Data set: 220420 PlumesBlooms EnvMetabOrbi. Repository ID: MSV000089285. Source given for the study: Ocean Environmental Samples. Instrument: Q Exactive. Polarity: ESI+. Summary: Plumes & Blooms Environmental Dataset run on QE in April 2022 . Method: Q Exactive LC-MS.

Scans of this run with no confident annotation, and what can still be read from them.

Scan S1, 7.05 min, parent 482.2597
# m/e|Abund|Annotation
83.0494|0.13|C5H7O+
89.0599|0.05|C4H9O2+
97.0649|0.07|C6H9O+
109.0650|0.06|C7H9O+
111.0441|0.51|C6H7O2+
115.0754|0.20|C6H11O2+
129.0548|0.13|C6H9O3+
143.0704|0.34|C7H11O3+
155.0704|0.84|C8H11O3+
161.0812|0.28|C7H13O4+
173.0812|0.43|C8H13O4+
187.0966|0.93|C9H15O4+
199.0963|0.07|C10H15O4+
217.1071|1.00|C10H17O5+
249.1332|0.31|C11H21O6+
261.1335|0.20|C12H21O6+
355.1541|0.06|
369.1699|0.08|
387.1831|0.08|
401.1962|0.08|
403.1976|0.12|C19H31O9+ loss of C2H9NO2
415.1805|0.09|
419.2145|0.06|
429.1879|0.12|
433.2049|0.16|
447.2041|0.17|
465.1588|0.06|
465.2251|0.05|
Annotation: C21H40NO11+; most likely C21H36O11 as [M+NH4]+. No structure assigned. Confidence 0.90.

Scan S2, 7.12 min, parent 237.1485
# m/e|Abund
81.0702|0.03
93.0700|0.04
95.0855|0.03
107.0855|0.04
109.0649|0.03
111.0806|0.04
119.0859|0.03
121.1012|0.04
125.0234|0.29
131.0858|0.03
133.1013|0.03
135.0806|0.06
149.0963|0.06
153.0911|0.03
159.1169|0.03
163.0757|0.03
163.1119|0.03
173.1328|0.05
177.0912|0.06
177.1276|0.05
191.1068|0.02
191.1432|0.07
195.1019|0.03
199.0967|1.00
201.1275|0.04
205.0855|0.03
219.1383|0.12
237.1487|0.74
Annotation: C14H21O3+; most likely C14H20O3 as [M+H]+. No structure assigned.

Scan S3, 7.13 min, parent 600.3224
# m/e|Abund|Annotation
81.0337|0.14|C5H5O+
85.0285|0.04|
87.0442|0.10|C4H7O2+
97.0285|0.05|C5H5O2+
99.0441|0.04|C5H7O2+
103.0390|0.11|C4H7O3+
109.0285|0.49|C6H5O2+
109.1013|0.36|C8H13+
115.0390|0.10|C5H7O3+
119.0857|0.05|C9H11+
127.0390|1.00|C6H7O3+
137.0962|0.06|C9H13O+
139.1117|0.04|
155.1067|0.16|C9H15O2+
161.0810|0.07|C7H13O4+
169.0496|0.25|C8H9O4+
173.1174|0.17|C9H17O3+
183.0654|0.06|C9H11O4+
187.0602|0.18|C8H11O5+
201.0757|0.04|
241.1436|0.28|C13H21O4+
243.0864|0.19|C11H15O6+
259.1543|0.06|C13H23O5+
261.0968|0.06|C11H17O7+
341.1599|0.05|
415.1966|0.04|
501.2336|0.13|C24H37O11+ loss of C2H13NO3
519.2441|0.05|C24H39O12+ loss of C2H11NO2
Annotation: Ion formula probably C26H50NO14+. Confidence 0.54.

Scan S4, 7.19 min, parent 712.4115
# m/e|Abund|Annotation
81.0336|0.09|C5H5O+
81.0701|0.07|C6H9+
93.0699|0.05|C7H9+
95.0855|0.05|C7H11+
99.0442|0.03|
103.0391|0.12|C4H7O3+
109.0285|0.43|C6H5O2+
109.1013|0.17|C8H13+
119.0859|0.03|
121.1009|0.04|
127.0391|1.00|C6H7O3+
133.1011|0.03|
135.1167|0.03|
149.1326|0.04|C11H17+
155.1068|0.07|C9H15O2+
159.1173|0.03|
169.0497|0.25|C8H9O4+
173.1178|0.09|C9H17O3+
183.0653|0.05|C9H11O4+
187.0602|0.29|C8H11O5+
195.1382|0.04|C12H19O2+
226.1806|0.10|C13H24NO2+
243.0866|0.34|C11H15O6+
266.1723|0.03|
277.2165|0.16|C18H29O2+
295.2273|0.07|C18H31O3+
415.1965|0.16|
455.2274|0.04|
Annotation: Ion formula probably C33H62NO15+. Confidence 0.54.

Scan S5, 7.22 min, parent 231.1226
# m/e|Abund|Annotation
87.0442|0.16|C4H7O2+
93.0700|0.02|
95.0856|0.02|
99.0806|0.05|C6H11O+
107.0858|0.02|
115.0391|1.00|C5H7O3+
119.0855|0.02|
120.0891|0.02|
121.1011|0.02|
122.1044|0.03|
127.0757|0.02|
143.0854|0.02|
150.1359|0.02|
157.1013|0.02|
159.1169|0.02|
171.0800|0.02|
171.1171|0.04|
178.1308|0.05|
179.0705|0.02|
185.0963|0.03|
189.0900|0.04|
189.1275|0.02|
196.1415|0.18|
199.0968|0.03|
203.1066|0.08|
213.0888|0.02|
213.1261|0.02|
214.1520|0.07|
Annotation: C11H19O5+; most likely C11H18O5 as [M+H]+. No structure assigned. Confidence 0.72.

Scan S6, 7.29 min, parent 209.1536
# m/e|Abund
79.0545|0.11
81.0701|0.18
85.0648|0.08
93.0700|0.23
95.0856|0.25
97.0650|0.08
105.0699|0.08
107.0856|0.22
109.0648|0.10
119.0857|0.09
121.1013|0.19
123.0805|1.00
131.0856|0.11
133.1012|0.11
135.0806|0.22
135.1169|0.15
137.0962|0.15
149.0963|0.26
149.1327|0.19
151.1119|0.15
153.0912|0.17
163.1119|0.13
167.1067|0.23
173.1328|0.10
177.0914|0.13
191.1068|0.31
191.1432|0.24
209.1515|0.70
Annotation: Neutral losses: H2O to 191.1432, C3H6 to 167.1067, C4H8 to 153.0912, C2H4O2 to 149.1327. Fragments with one fitting formula: 163.1119 C11H15O+, 153.0912 C9H13O2+, 151.1119 C10H15O+, 149.1327 C11H17+, 149.0963 C10H13O+, 137.0962 C9H13O+, 135.1169 C10H15+, 135.0806 C9H11O+, 133.1012 C10H13+, 123.0805 C8H11O+, 121.1013 C9H13+, 119.0857 C9H11+, 109.0648 C7H9O+, 107.0856 C8H11+, 105.0699 C8H9+, 97.0650 C6H9O+, 95.0856 C7H11+, 93.0700 C7H9+, 85.0648 C5H9O+, 81.0701 C6H9+, 79.0545 C6H7+. No formula scored well. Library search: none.

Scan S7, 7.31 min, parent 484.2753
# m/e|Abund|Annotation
81.0337|0.19|C5H5O+
85.0286|0.24|C4H5O2+
97.0285|0.18|C5H5O2+
99.0442|0.06|C5H7O2+
109.0286|1.00|C6H5O2+
109.1013|0.15|C8H13+
127.0391|0.86|C6H7O3+
127.1119|0.49|C8H15O+
141.0548|0.09|C7H9O3+
153.0546|0.05|C8H9O3+
183.0655|0.09|C9H11O4+
201.0758|0.25|C9H13O5+
271.1542|0.24|
327.1810|0.32|
329.1383|0.04|
345.1918|0.37|
357.1331|0.03|
371.1493|0.03|
389.1569|0.05|
399.1853|0.03|
403.1729|0.04|
417.1450|0.04|
421.1847|0.03|
431.2123|0.05|
435.1589|0.05|
449.1678|0.05|
449.2320|0.04|
467.1828|0.04|
Annotation: Ion formula probably C21H42NO11+. Confidence 0.81.

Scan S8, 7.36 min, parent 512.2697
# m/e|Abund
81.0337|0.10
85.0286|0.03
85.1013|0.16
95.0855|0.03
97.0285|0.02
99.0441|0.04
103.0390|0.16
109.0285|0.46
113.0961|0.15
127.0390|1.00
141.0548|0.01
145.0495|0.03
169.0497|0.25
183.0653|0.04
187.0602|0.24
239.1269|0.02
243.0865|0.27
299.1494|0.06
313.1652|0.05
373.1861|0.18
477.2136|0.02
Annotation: Fragments with one fitting formula: 169.0497 C8H9O4+, 127.0390 C6H7O3+, 113.0961 C7H13O+, 109.0285 C6H5O2+, 103.0390 C4H7O3+, 85.1013 C6H13+, 81.0337 C5H5O+. No formula scored well. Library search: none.

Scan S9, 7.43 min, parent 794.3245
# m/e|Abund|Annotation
75.0443|0.27|C3H7O2+
93.0547|0.47|C3H9O3+
95.0490|0.01|
106.0652|0.22|C7H8N+
131.0700|0.02|
132.0444|0.66|C8H6NO+
150.0551|0.12|C8H8NO2+
167.0912|0.03|
194.0816|0.03|
206.0810|0.03|
224.0918|0.02|
225.1024|0.12|C14H13N2O+
251.0812|0.02|
269.0918|0.10|C15H13N2O3+
299.1384|0.08|C17H19N2O3+
317.1490|0.02|
325.1184|0.81|C18H17N2O4+
343.1291|0.35|C18H19N2O5+
361.1391|0.04|
369.1079|0.02|
399.1546|0.03|
417.1659|1.00|C21H25N2O7+
435.1770|0.08|C21H27N2O8+
474.1702|0.02|
659.2711|0.02|
667.2387|0.05|
685.2473|0.01|
759.2874|0.05|C39H43N4O12+ loss of H2O + NH3
Annotation: Ion formula probably C39H48N5O13+. Confidence 0.67.

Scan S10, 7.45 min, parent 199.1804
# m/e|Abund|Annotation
79.0545|0.04|C6H7+
81.0701|0.05|C6H9+
83.0493|0.04|C5H7O+
83.0857|0.08|C6H11+
93.0699|0.07|C7H9+
95.0855|0.04|C7H11+
97.0647|0.02|
100.0758|0.70|C5H10NO+ loss of C6H13N
105.0700|0.05|C8H9+ loss of C3H14N2O
107.0856|0.26|C8H11+ loss of C3H12N2O
109.0649|0.06|C7H9O+ loss of C4H14N2
111.0441|0.04|
111.0803|0.02|
117.1023|0.05|C5H13N2O+ loss of C6H10
121.1012|0.28|C9H13+ loss of C2H10N2O
123.1166|0.02|
125.0961|0.05|C8H13O+ loss of C3H10N2
131.0856|0.03|
135.1169|0.02|
139.0390|0.03|
139.0754|0.05|
139.1118|0.06|C9H15O+ loss of C2H8N2
149.0962|0.20|
167.0702|0.02|
167.1068|0.10|
171.1281|0.06|
181.1243|0.06|
199.1806|1.00|precursor
Annotation: C11H23N2O+; most likely C11H22N2O as [M+H]+. No structure assigned. Confidence 0.86.

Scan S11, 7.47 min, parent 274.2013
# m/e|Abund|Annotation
95.0857|0.16|C7H11+
99.0805|0.19|C6H11O+
109.0648|0.15|C7H9O+
109.1013|0.14|C8H13+
113.0597|0.15|C6H9O2+
119.0855|0.15|C9H11+
121.1011|0.17|C9H13+
127.0754|0.20|C7H11O2+
137.0960|0.17|C9H13O+
155.0705|0.27|
165.0910|0.17|
169.1224|0.17|C10H17O2+
175.0158|0.23|
176.0190|0.19|
179.1067|0.37|C11H15O2+ loss of C3H13NO2
188.0190|0.16|
193.0862|0.14|
197.1170|0.43|C11H17O3+ loss of C3H11NO
207.1019|0.20|
211.1331|0.28|C12H19O3+ loss of C2H9NO
211.1691|0.15|C13H23O2+ loss of CH5NO2
216.0506|0.34|
221.1539|0.43|C14H21O2+ loss of 2 H2O + NH3
225.1127|0.28|
225.1481|0.20|C13H21O3+ loss of CH7NO
239.1287|0.20|
239.1643|1.00|C14H23O3+ loss of H2O + NH3
257.1389|0.30|
Annotation: Ion formula probably C14H28NO4+. Confidence 0.86.

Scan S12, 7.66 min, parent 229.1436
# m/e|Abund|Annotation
81.0701|0.22|C6H9+
85.0650|0.16|C5H9O+
95.0857|0.27|C7H11+
97.0650|0.13|C6H9O+
99.0441|0.81|C5H7O2+
105.0699|0.13|C8H9+
107.0856|0.14|C8H11+
109.1013|0.29|C8H13+
113.0598|0.53|C6H9O2+
115.0391|0.13|C5H7O3+
119.0855|0.20|C9H11+
123.1170|0.17|C9H15+
127.0755|0.81|C7H11O2+
133.1013|0.68|C10H13+ loss of C2H8O4
137.0962|0.21|C9H13O+ loss of C3H8O3
141.0547|1.00|C7H9O3+ loss of C5H12O
151.1119|0.69|C10H15O+ loss of C2H6O3
155.0703|0.30|C8H11O3+ loss of C4H10O
159.0653|0.19|C7H11O4+ loss of C5H10
161.0961|0.15|C11H13O+ loss of CH8O3
169.1225|0.36|C10H17O2+ loss of C2H4O2
173.0810|0.11|C8H13O4+ loss of C4H8
175.1482|0.22|
179.1068|0.81|C11H15O2+ loss of CH6O2
193.1589|0.16|
197.1173|0.28|C11H17O3+ loss of CH4O
211.1123|0.12|
211.1327|0.81|C12H19O3+ loss of H2O
Annotation: C12H21O4+; most likely C12H20O4 as [M+H]+. No structure assigned. Confidence 0.71.

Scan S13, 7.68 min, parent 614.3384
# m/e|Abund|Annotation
81.0338|0.15|C5H5O+
81.0701|0.16|C6H9+
87.0443|0.15|C4H7O2+
91.0543|0.14|C7H7+
95.0855|0.15|C7H11+
103.0391|0.15|C4H7O3+
107.0855|0.12|C8H11+
109.0286|0.47|C6H5O2+
109.1015|0.36|C8H13+
111.0442|0.13|C6H7O2+
115.0390|0.15|C5H7O3+
119.0857|0.11|C9H11+
123.0804|0.12|C8H11O+
127.0392|1.00|C6H7O3+
135.0806|0.12|C9H11O+
149.0598|0.12|C9H9O2+
153.0548|0.11|C8H9O3+
155.1074|0.13|C9H15O2+
161.0953|0.12|C11H13O+
167.0705|0.13|C9H11O3+
169.0493|0.28|C8H9O4+
173.1174|0.23|C9H17O3+
175.0967|0.13|C8H15O4+
187.0610|0.29|C8H11O5+
192.1382|0.43|C12H18NO+
241.1433|0.26|C13H21O4+
257.1015|0.15|C12H17O6+
515.2513|0.14|
Annotation: Ion formula probably C27H52NO14+. Confidence 0.57.

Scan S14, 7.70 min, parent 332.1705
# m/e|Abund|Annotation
95.0856|0.28|C7H11+
97.0649|0.23|C6H9O+
107.0855|0.24|C8H11+
109.1014|0.17|C8H13+
111.0442|0.17|C6H7O2+
115.0391|0.40|C5H7O3+
123.0805|0.17|C8H11O+
149.0963|0.58|C10H13O+
153.0908|0.17|C9H13O2+
167.1066|0.21|C10H15O2+
177.0912|0.36|C11H13O2+
181.0497|0.42|C9H9O4+
181.0856|0.21|C10H13O3+
187.1117|0.33|C13H15O+
195.1018|0.64|C11H15O3+
205.1226|0.34|C13H17O2+
215.1101|0.17|
219.1378|0.20|C14H19O2+
223.1326|0.19|C13H19O3+
233.1172|0.54|C14H17O3+ loss of CH9NO4
237.1123|1.00|C13H17O4+ loss of C2H9NO3
237.1482|0.25|C14H21O3+ loss of CH5NO4
247.1331|0.55|
265.1074|0.27|C14H17O5+ loss of CH9NO2
265.1436|0.56|
279.1593|0.31|
283.1178|0.39|C14H19O6+ loss of CH7NO
297.1699|0.22|
Annotation: Ion formula probably C15H26NO7+. Confidence 0.76.

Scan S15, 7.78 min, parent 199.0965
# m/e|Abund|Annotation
81.0701|0.01|
85.0650|0.13|C5H9O+
86.0966|0.09|
87.0442|0.02|
95.0856|0.01|
97.0285|1.00|C5H5O2+
103.0754|0.39|C5H11O2+ loss of C5H4O2
107.0856|0.01|
112.0758|0.05|
115.0391|0.08|C5H7O3+ loss of C5H8O
121.1013|0.02|
167.1072|0.01|
171.1017|0.12|C9H15O3+ loss of CO
199.0966|0.44|precursor
Annotation: C10H15O4+; most likely C10H14O4 as [M+H]+. No structure assigned. Confidence 0.88.

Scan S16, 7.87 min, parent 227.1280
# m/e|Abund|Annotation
75.0444|0.15|C3H7O2+
81.0701|0.15|C6H9+
93.0700|0.13|C7H9+
95.0492|0.09|C6H7O+
95.0856|0.14|C7H11+
97.0649|0.13|C6H9O+
107.0856|0.17|C8H11+
109.1013|0.13|C8H13+
111.0805|0.13|C7H11O+
121.1012|0.19|C9H13+
125.0598|0.14|C7H9O2+
125.0962|0.09|C8H13O+
127.0755|0.18|C7H11O2+
133.1013|0.11|C10H13+ loss of C2H6O4
135.1169|0.15|C10H15+ loss of C2H4O4
137.0962|0.11|C9H13O+ loss of C3H6O3
149.0963|1.00|C10H13O+ loss of C2H6O3
149.1326|0.16|C11H17+ loss of CH2O4
151.1120|0.18|C10H15O+ loss of C2H4O3
153.0912|0.46|C9H13O2+ loss of C3H6O2
163.1483|0.12|
167.1069|0.10|C10H15O2+ loss of C2H4O2
173.1327|0.10|
177.0914|0.12|C11H13O2+ loss of CH6O2
191.1431|0.17|
195.1017|0.62|C11H15O3+ loss of CH4O
209.1539|0.66|
227.1278|0.75|precursor
Annotation: C12H19O4+; most likely C12H18O4 as [M+H]+. No structure assigned. This scan alone may not settle the call. Confidence 0.88.

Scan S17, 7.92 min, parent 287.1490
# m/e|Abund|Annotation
81.0701|0.13|C6H9+
83.0493|0.10|C5H7O+
93.0699|0.10|C7H9+
95.0855|0.22|C7H11+
97.0648|0.08|C6H9O+
107.0856|0.13|C8H11+
109.0649|0.07|C7H9O+
109.1012|0.16|C8H13+
111.0441|1.00|C6H7O2+
115.0391|0.16|C5H7O3+
121.1014|0.10|C9H13+
123.1169|0.09|C9H15+
135.1168|0.11|C10H15+
137.0961|0.08|C9H13O+
143.0704|0.63|C7H11O3+
151.1117|0.08|C10H15O+
153.0547|0.10|C8H9O3+
169.1223|0.11|C10H17O2+
171.0654|0.90|C8H11O4+
179.1066|0.13|C11H15O2+
185.0808|0.10|C9H13O4+
197.1172|0.08|C11H17O3+ loss of C3H6O3
205.1954|0.08|
223.2058|0.12|
227.1074|0.08|
237.1491|0.10|
251.2006|0.10|
269.1532|0.11|
Annotation: Tentatively CCC(C)(C(=O)CC1C(=O)OC(C)(O)C1C)C(=O)OC or a related isomer (C14H22O6, [M+H]+). Confidence 0.55.

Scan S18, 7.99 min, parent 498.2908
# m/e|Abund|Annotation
81.0337|0.19|C5H5O+
81.0701|0.19|C6H9+
83.0857|0.01|
85.0286|0.26|C4H5O2+
87.0442|0.02|
95.0856|0.01|
97.0285|0.19|C5H5O2+
99.0441|0.07|C5H7O2+
105.0548|0.01|
109.0285|1.00|C6H5O2+
115.0753|0.02|
123.1169|0.14|C9H15+
127.0391|0.92|C6H7O3+
141.0547|0.09|C7H9O3+
141.1275|0.45|C9H17O+
145.0496|0.03|
153.0548|0.04|
155.1431|0.01|
159.1381|0.02|
183.0654|0.08|C9H11O4+
201.0758|0.25|C9H13O5+
267.1594|0.03|
285.1699|0.22|
341.1963|0.32|
359.2068|0.35|
Annotation: Ion formula probably C22H44NO11+. Confidence 0.80.

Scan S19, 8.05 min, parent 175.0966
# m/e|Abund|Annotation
79.0546|0.01|
81.0702|0.02|
83.0857|0.23|C6H11+ loss of C2H4O4
85.0650|0.03|
87.0806|0.02|
91.0543|0.05|C7H7+ loss of CH8O4
93.0700|0.15|C7H9+ loss of CH6O4
95.0855|0.09|C7H11+ loss of CH4O4
97.0650|0.03|
99.0441|0.04|
105.0334|0.03|
105.0700|0.06|
107.0855|0.01|
111.0805|1.00|C7H11O+ loss of CH2O2 + H2O
119.0857|0.13|
129.0703|0.02|
129.0911|0.67|C7H13O2+ loss of CH2O2
131.0854|0.02|
133.1012|0.10|
139.0754|0.23|C8H11O2+ loss of 2 H2O
147.0804|0.08|
147.1171|0.07|
157.0648|0.03|
157.0862|0.21|C8H13O3+ loss of H2O
157.1011|0.04|
Annotation: Ion formula probably C8H15O4+. This spectrum alone may not be enough to confirm it. Confidence 0.77.
